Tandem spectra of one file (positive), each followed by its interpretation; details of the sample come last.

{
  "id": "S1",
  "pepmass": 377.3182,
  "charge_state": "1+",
  "data": [[69.069,31,"C5H9+"],[81.069,9,"C6H9+"],[83.085,13,"C6H11+"],[89.059,3],[95.085,4,"C7H11+"],[107.085,3,"C8H11+"],[109.100,6,"C8H13+"],[121.101,3,"C9H13+"],[123.116,5,"C9H15+"],[125.131,10,"C9H17+"],[135.117,3,"C10H15+"],[157.100,6,"C12H13+"],[159.116,3,"C12H15+"],[171.117,3],[183.116,9,"C14H15+ (C14H26 lost)"],[185.132,4,"C14H17+ (C14H24 lost)"],[195.119,3],[197.131,5,"C15H17+ (C13H24 lost)"],[199.147,7,"C15H19+ (C13H22 lost)"],[209.131,5,"C16H17+ (C12H24 lost)"],[211.147,7,"C16H19+ (C12H22 lost)"],[213.162,6,"C16H21+ (C12H20 lost)"],[223.148,3],[225.163,6,"C17H21+ (C11H20 lost)"],[227.201,3],[237.163,3],[251.178,23,"C19H23+ (C9H18 lost)"],[252.185,14,"C19H24+•"],[253.194,16,"C19H25+ (C9H16 lost)"],[269.225,4,"C20H29+ (C8H12 lost)"],[283.242,3],[293.225,19,"C22H29+ (C6H12 lost)"],[297.258,4],[307.239,7,"C23H31+ (C5H10 lost)"],[362.189,4],[377.319,100,"C28H41+ precursor"]]
}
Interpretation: The ion is C28H41+. This scan alone may not settle the call. RT = 10.6 min

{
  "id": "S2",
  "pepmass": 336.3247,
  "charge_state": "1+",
  "data": [[69.069,6,"C5H9+"],[81.069,17,"C6H9+"],[83.085,14,"C6H11+"],[95.085,25,"C7H11+"],[97.100,16,"C7H13+"],[100.075,6,"C5H10NO+"],[109.100,21,"C8H13+"],[111.080,5,"C7H11O+"],[111.116,12,"C8H15+"],[114.090,11,"C6H12NO+"],[121.100,12,"C9H13+"],[123.116,17,"C9H15+"],[125.132,6,"C9H17+"],[128.106,8,"C7H14NO+"],[133.100,9,"C10H13+"],[135.116,14,"C10H15+"],[137.131,10,"C10H17+ (C12H25NO lost)"],[142.122,8,"C8H16NO+ (C14H26 lost)"],[147.116,9,"C11H15+ (C11H27NO lost)"],[149.131,9,"C11H17+ (C11H25NO lost)"],[151.147,6,"C11H19+ (C11H23NO lost)"],[156.137,7,"C9H18NO+ (C13H24 lost)"],[161.132,9,"C12H17+ (C10H25NO lost)"],[163.147,7,"C12H19+ (C10H23NO lost)"],[165.163,6,"C12H21+ (C10H21NO lost)"],[170.153,5,"C10H20NO+ (C12H22 lost)"],[175.147,8,"C13H19+ (C9H23NO lost)"],[189.162,6],[191.179,5,"C14H23+ (C8H19NO lost)"],[205.194,7,"C15H25+ (C7H17NO lost)"],[219.210,6,"C16H27+ (C6H15NO lost)"],[221.225,5,"C16H29+ (C6H13NO lost)"],[235.241,6,"C17H31+ (C5H11NO lost)"],[301.287,62,"C22H37+ (H2O + NH3 lost)"],[319.297,100,"C22H39O+ (NH3 lost)"],[336.324,65,"C22H42NO+ precursor"]]
}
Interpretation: The ion is C22H42NO+. RT = 10.6 min

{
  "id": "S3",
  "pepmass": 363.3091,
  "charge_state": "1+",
  "data": [[57.070,6,"C4H9+"],[69.070,4,"C5H9+"],[71.085,16,"C5H11+"],[81.069,5,"C6H9+"],[83.085,4],[85.100,18,"C6H13+"],[89.059,96],[95.085,4],[97.100,5,"C7H13+"],[104.878,2],[105.069,3],[107.069,8,"C4H11O3+"],[109.100,4],[121.101,4],[130.086,4],[133.085,54],[137.133,3],[139.150,2],[145.961,2],[151.096,8,"C6H15O4+"],[159.116,4],[164.017,2],[177.112,8],[178.215,3],[179.105,2],[185.134,4],[187.111,2],[187.145,2],[195.122,17,"C8H19O5+ (C12H24 lost)"],[203.141,2],[219.138,4],[233.188,3],[317.246,4],[342.827,2],[345.169,4],[345.240,100]]
}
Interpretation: The ion is C20H43O5+. Class: Organooxygen compounds. This scan alone may not settle the call. RT = 10.2 min

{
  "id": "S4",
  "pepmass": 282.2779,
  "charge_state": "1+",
  "data": [[69.069,11,"C5H9+"],[71.085,6,"C5H11+"],[81.069,11,"C6H9+"],[83.085,19,"C6H11+ (C12H25NO lost)"],[85.100,5,"C6H13+ (C12H23NO lost)"],[95.085,16,"C7H11+ (C11H25NO lost)"],[97.064,7,"C6H9O+ (C12H27N lost)"],[97.100,25,"C7H13+ (C11H23NO lost)"],[100.075,11,"C5H10NO+ (C13H26 lost)"],[107.085,5,"C8H11+ (C10H25NO lost)"],[109.100,12,"C8H13+ (C10H23NO lost)"],[111.080,9,"C7H11O+ (C11H25N lost)"],[111.116,17,"C8H15+ (C10H21NO lost)"],[114.091,18,"C6H12NO+ (C12H24 lost)"],[121.100,12,"C9H13+ (C9H23NO lost)"],[123.116,8,"C9H15+ (C9H21NO lost)"],[125.095,7,"C8H13O+ (C10H23N lost)"],[125.132,5,"C9H17+ (C9H19NO lost)"],[128.106,14,"C7H14NO+ (C11H22 lost)"],[135.116,18,"C10H15+ (C8H21NO lost)"],[137.132,5,"C10H17+ (C8H19NO lost)"],[139.111,7,"C9H15O+ (C9H21N lost)"],[142.122,10,"C8H16NO+ (C10H20 lost)"],[149.132,16,"C11H17+ (C7H19NO lost)"],[153.126,5,"C10H17O+ (C8H19N lost)"],[156.137,7,"C9H18NO+ (C9H18 lost)"],[163.147,10],[170.153,6,"C10H20NO+ (C8H16 lost)"],[177.163,7],[184.169,5,"C11H22NO+ (C7H14 lost)"],[191.178,7],[247.241,45,"C18H31+ (H2O + NH3 lost)"],[248.244,7],[265.251,35,"C18H33O+ (NH3 lost)"],[266.255,6],[282.278,100,"C18H36NO+ precursor"]]
}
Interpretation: Tentatively the lipid FA 18:1 amide (C18H35NO, [M+H]+). RT = 10.6 min

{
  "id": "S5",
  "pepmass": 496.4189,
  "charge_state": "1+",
  "data": [[57.070,5,"C4H9+"],[71.085,10,"C5H11+"],[83.085,3],[85.100,8,"C6H13+"],[86.096,8],[89.059,100],[95.084,3],[107.069,6,"C4H11O3+"],[117.090,3],[130.085,5],[133.085,100],[151.095,5,"C6H15O4+"],[177.111,27],[184.072,3],[195.122,6,"C8H19O5+"],[239.148,5,"C10H23O6+"],[283.173,30,"C12H27O7+"],[437.282,25]]
}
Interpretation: Ion C26H58NO7+, likely [M+NH4]+ of C26H54O7; structure open. RT = 10.7 min.
Chance of each structure for C26H54O7 [M+NH4]+: 3,6,9,12,15,18-Hexaoxadotriacontan-1-ol, CCCCCCCCCCCCCCOCCOCCOCCOCCOCCOCCO (0.30); CCCCCCCCCCCCC(C)OCCOCCOCCOCCOCCOCCO (in silico) (0.07); none of these (0.63)

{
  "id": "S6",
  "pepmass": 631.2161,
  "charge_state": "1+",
  "data": [[51.936,1],[69.942,1],[109.101,1,"C8H13+"],[127.075,1],[133.101,1],[149.990,1],[156.145,1],[165.127,1],[171.157,1],[220.074,1],[262.252,1],[472.446,2],[499.210,1,"C32H27N4O2+ (C4H4O5 lost)"],[500.215,2],[503.293,1],[523.174,3,"C33H23N4O3+ (C3H8O4 lost)"],[525.187,1,"C32H29O7+ (C4H2N4 lost)"],[526.198,4,"C35H28NO4+ (CH3N3O3 lost)"],[527.204,14],[528.211,5],[531.197,1],[539.166,2],[540.175,2,"C33H24N4O4+•"],[543.201,1],[544.205,2],[553.182,1,"C34H25N4O4+ (C2H6O3 lost)"],[554.191,1],[555.198,19,"C34H27N4O4+ (C2H4O3 lost)"],[556.202,3],[571.193,17,"C34H27N4O5+ (C2H4O2 lost)"],[572.195,2],[587.225,19,"C35H31N4O5+ (CO2 lost)"],[588.227,3],[595.315,1],[603.216,1],[631.214,100,"C36H31N4O7+ precursor"]]
}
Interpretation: Ion C36H31N4O7+, likely [M+H]+ of C36H30N4O7; structure open. RT = 10.7 min.
Chance of each structure for C36H30N4O7 [M+H]+: C=CC1=C(C(=O)OC)c2cc3[nH]c(cc4nc(c5c6[nH]c(cc1n2)c(C)c6C(=O)C5C(=O)OC)C(C=CC(=O)O)=C4C)c(C)c3C=C (0.22); none of these (0.78)

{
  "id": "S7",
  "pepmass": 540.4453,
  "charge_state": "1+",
  "data": [[87.043,2],[89.059,71],[107.069,5,"C4H11O3+"],[130.085,4],[133.085,100],[151.096,3],[177.111,24],[195.122,2],[221.137,2],[239.148,5,"C10H23O6+"],[283.174,6,"C12H27O7+"],[327.199,19,"C14H31O8+"]]
}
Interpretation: [M+NH4]+ of C28H58O8; a weak lead is CCCCCCCCCCCCCCOCCOCCOCCOCCOCCOCCOCCO or something close to it. RT = 10.6 min.
Chance of each structure for C28H58O8 [M+NH4]+: CCCCCCCCCCCCCCOCCOCCOCCOCCOCCOCCOCCO (0.60); none of these (0.40)

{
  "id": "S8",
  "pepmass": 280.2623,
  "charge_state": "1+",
  "data": [[69.069,5,"C5H9+"],[81.069,14,"C6H9+ (C12H25NO lost)"],[83.085,11,"C6H11+ (C12H23NO lost)"],[95.085,21,"C7H11+ (C11H23NO lost)"],[97.100,11,"C7H13+ (C11H21NO lost)"],[100.075,7,"C5H10NO+ (C13H24 lost)"],[107.085,6,"C8H11+ (C10H23NO lost)"],[109.100,20,"C8H13+ (C10H21NO lost)"],[111.116,5,"C8H15+ (C10H19NO lost)"],[114.090,11,"C6H12NO+ (C12H22 lost)"],[119.085,5,"C9H11+ (C9H23NO lost)"],[121.100,11,"C9H13+ (C9H21NO lost)"],[123.116,15,"C9H15+ (C9H19NO lost)"],[128.106,9,"C7H14NO+ (C11H20 lost)"],[133.100,12,"C10H13+ (C8H21NO lost)"],[135.116,11,"C10H15+ (C8H19NO lost)"],[137.132,8,"C10H17+ (C8H17NO lost)"],[142.122,8,"C8H16NO+ (C10H18 lost)"],[147.116,11,"C11H15+ (C7H19NO lost)"],[149.131,13,"C11H17+ (C7H17NO lost)"],[151.147,9,"C11H19+ (C7H15NO lost)"],[153.126,5,"C10H17O+ (C8H17N lost)"],[156.137,6,"C9H18NO+ (C9H16 lost)"],[161.132,11],[163.147,9,"C12H19+ (C6H15NO lost)"],[165.163,11,"C12H21+ (C6H13NO lost)"],[175.147,9],[179.178,10,"C13H23+ (C5H11NO lost)"],[184.168,6,"C11H22NO+ (C7H12 lost)"],[189.163,6],[198.184,5,"C12H24NO+ (C6H10 lost)"],[219.209,5,"C16H27+ (C2H7NO lost)"],[221.225,9,"C16H29+ (C2H5NO lost)"],[245.225,75,"C18H29+ (H2O + NH3 lost)"],[263.235,93,"C18H31O+ (NH3 lost)"],[280.262,100,"C18H34NO+ precursor"]]
}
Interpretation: Tentatively the lipid FA 18:2 amide (C18H33NO, [M+H]+). RT = 10.7 min

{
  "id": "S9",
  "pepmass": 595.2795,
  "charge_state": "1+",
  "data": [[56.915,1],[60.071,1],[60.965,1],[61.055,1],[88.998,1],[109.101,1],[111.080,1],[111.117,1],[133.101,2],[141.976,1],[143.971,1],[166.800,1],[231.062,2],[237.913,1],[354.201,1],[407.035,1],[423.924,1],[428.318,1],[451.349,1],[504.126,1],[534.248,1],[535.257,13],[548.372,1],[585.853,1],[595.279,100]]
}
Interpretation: Losses from the precursor: C2H4O2 to 535.257. Low-mass fragments fit 133.101 C10H13+, 111.080 C7H11O+, 109.101 C8H13+. No formula scored well. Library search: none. RT = 10.7 min

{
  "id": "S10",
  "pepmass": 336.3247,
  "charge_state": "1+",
  "data": [[61.998,7],[65.969,8],[66.949,7],[69.069,13,"C5H9+"],[81.069,19,"C6H9+"],[83.085,13,"C6H11+"],[95.085,27,"C7H11+"],[96.954,8],[97.100,22,"C7H13+"],[109.100,31,"C8H13+"],[111.116,13,"C8H15+"],[114.091,13,"C6H12NO+"],[119.085,9,"C9H11+"],[121.100,12,"C9H13+"],[123.116,23,"C9H15+"],[128.106,8,"C7H14NO+"],[135.115,19,"C10H15+"],[136.161,7],[142.122,14,"C8H16NO+ (C14H26 lost)"],[147.065,8],[147.115,8,"C11H15+ (C11H27NO lost)"],[149.131,11,"C11H17+ (C11H25NO lost)"],[153.834,8],[175.146,14,"C13H19+ (C9H23NO lost)"],[197.841,8],[198.833,8],[205.194,9,"C15H25+ (C7H17NO lost)"],[238.218,7],[301.286,62,"C22H37+ (H2O + NH3 lost)"],[318.208,13],[319.297,100,"C22H39O+ (NH3 lost)"],[336.323,90,"C22H42NO+ precursor"]]
}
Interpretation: The ion is C22H42NO+. RT = 10.2 min

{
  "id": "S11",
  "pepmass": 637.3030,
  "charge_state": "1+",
  "data": [[83.048,2],[147.116,7,"C11H15+"],[239.045,7,"C11H12O4P+"],[295.108,5,"C15H20O4P+"],[337.022,34,"C11H15O8P2+"],[338.025,3],[393.084,52,"C15H23O8P2+"],[394.087,7],[469.115,15,"C21H27O8P2+ (C12H24 lost)"],[470.117,3],[525.177,75,"C25H35O8P2+ (C8H16 lost)"],[526.180,18],[581.239,100,"C29H43O8P2+ (C4H8 lost)"],[582.242,30],[637.299,4,"C33H51O8P2+ precursor"]]
}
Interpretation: Tentative composition C33H51O8P2+. RT = 10.5 min.
Chance of each structure for C33H50O8P2 [M+H]+: CC(C)(C)c1ccc(OP2(=O)OCC3(CO2)COP(=O)(Oc2ccc(C(C)(C)C)cc2C(C)(C)C)OC3)c(C(C)(C)C)c1 (0.47); none of these (0.53)

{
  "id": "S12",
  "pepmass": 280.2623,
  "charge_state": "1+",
  "data": [[63.976,3],[69.070,4,"C5H9+"],[81.070,8,"C6H9+ (C12H25NO lost)"],[95.085,12,"C7H11+ (C11H23NO lost)"],[97.101,7,"C7H13+ (C11H21NO lost)"],[109.101,13,"C8H13+ (C10H21NO lost)"],[114.091,6,"C6H12NO+ (C12H22 lost)"],[119.085,4,"C9H11+ (C9H23NO lost)"],[121.101,6,"C9H13+ (C9H21NO lost)"],[123.117,8,"C9H15+ (C9H19NO lost)"],[124.044,3],[128.107,7,"C7H14NO+ (C11H20 lost)"],[133.101,7],[135.117,10,"C10H15+ (C8H19NO lost)"],[137.132,7,"C10H17+ (C8H17NO lost)"],[142.122,6,"C8H16NO+ (C10H18 lost)"],[147.117,7,"C11H15+ (C7H19NO lost)"],[147.851,3],[149.132,10,"C11H17+ (C7H17NO lost)"],[151.112,3],[151.148,3,"C11H19+ (C7H15NO lost)"],[156.137,3,"C9H18NO+ (C9H16 lost)"],[157.135,4],[161.131,4],[163.147,5,"C12H19+ (C6H15NO lost)"],[175.147,4],[179.180,6],[188.797,3],[221.227,5],[236.025,3],[245.225,54,"C18H29+ (H2O + NH3 lost)"],[263.235,60,"C18H31O+ (NH3 lost)"],[264.019,4],[280.261,100,"C18H34NO+ precursor"]]
}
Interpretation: Likely the lipid FA 18:2 amide (C18H33NO, [M+H]+). RT = 10.2 min

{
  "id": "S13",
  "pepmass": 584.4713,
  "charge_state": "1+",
  "data": [[87.044,3],[89.059,78,"C4H9O2+"],[107.070,5,"C4H11O3+"],[130.086,3],[131.070,3],[133.085,100,"C6H13O3+"],[159.117,2],[177.111,27,"C8H17O4+"],[221.137,3],[239.148,3],[275.165,3],[283.176,3],[327.201,5],[371.225,11,"C16H35O9+"]]
}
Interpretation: [M+NH4]+ of C30H62O9; a weak lead is CCCCCCCCCCCCCCOCCOCCOCCOCCOCCOCCOCCOCCO or something close to it. Class: Organooxygen compounds. RT = 10.6 min.
Chance of each structure for C30H62O9 [M+NH4]+: CCCCCCCCCCCCCCOCCOCCOCCOCCOCCOCCOCCOCCO (0.59); none of these (0.41)

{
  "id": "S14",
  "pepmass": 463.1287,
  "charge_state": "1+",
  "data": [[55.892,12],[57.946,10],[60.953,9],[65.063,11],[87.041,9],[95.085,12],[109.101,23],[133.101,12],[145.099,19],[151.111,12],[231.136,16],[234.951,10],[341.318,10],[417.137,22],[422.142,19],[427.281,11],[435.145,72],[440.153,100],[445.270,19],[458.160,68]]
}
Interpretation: Low-mass fragments fit 151.111 C10H15O+, 109.101 C8H13+, 95.085 C7H11+. No formula scored well. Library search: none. RT = 10.2 min

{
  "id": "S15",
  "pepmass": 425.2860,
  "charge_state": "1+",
  "data": [[69.069,7,"C5H9+"],[83.085,4,"C6H11+"],[95.085,6,"C7H11+"],[97.100,3,"C7H13+"],[107.084,3,"C8H11+"],[109.100,7,"C8H13+"],[119.084,3,"C9H11+"],[121.100,6,"C9H13+"],[123.080,3,"C8H11O+"],[123.116,7,"C9H15+"],[133.100,3,"C10H13+"],[135.116,4,"C10H15+"],[137.095,3,"C9H13O+"],[137.131,3,"C10H17+"],[147.116,4,"C11H15+"],[159.115,5,"C12H15+"],[161.131,4,"C12H17+"],[163.147,5,"C12H19+"],[173.094,3,"C12H13O+"],[173.131,4,"C13H17+"],[177.163,3,"C13H21+"],[201.162,4,"C15H21+"],[203.104,4],[215.142,3,"C15H19O+"],[245.151,3],[265.157,3],[273.218,3,"C17H30NaO+ (C5H12O5 lost)"],[283.167,6],[295.202,3],[323.233,3],[369.239,3],[379.295,3],[393.275,3],[407.290,9],[407.337,7],[425.286,100,"C22H42NaO6+ precursor"]]
}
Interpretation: Tentative composition C22H42NaO6+. This scan alone may not settle the call. RT = 10.6 min

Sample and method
Source given for the study: environmental samples
Instrument: LTQ Orbitrap Elite
Sample: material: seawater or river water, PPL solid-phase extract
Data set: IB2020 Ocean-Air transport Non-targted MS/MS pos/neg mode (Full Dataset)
